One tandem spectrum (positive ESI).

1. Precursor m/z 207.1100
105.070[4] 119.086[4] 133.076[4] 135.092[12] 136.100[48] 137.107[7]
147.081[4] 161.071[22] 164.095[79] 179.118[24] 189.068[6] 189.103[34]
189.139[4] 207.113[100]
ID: Likely formula C11H14N2O2 ([M+H]+, ion C11H15N2O2+). (p = 0.85). tR 3.0 min.
Assigned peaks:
- 207.113 precursor
- 189.103 C11H13N2O+
- 179.118 C10H15N2O+
- 164.095 C9H12N2O+•
- 161.071 C9H9N2O+
- 147.081 C10H11O+
- 137.107 C8H13N2+
- 136.100 C8H12N2+•
- 135.092 C8H11N2+
- 133.076 C8H9N2+
- 119.086 C9H11+
- 105.070 C8H9+

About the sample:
Source: Pseudo-nitzschia delicatissima
Acquired on: Q-Exactive
Preparation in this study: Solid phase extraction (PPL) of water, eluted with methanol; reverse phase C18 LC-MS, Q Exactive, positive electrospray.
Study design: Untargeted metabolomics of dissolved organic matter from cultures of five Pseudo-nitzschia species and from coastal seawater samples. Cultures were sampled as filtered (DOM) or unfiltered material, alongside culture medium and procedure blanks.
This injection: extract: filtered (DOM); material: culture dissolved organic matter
Project: Pseudonitzschia Metabolomes
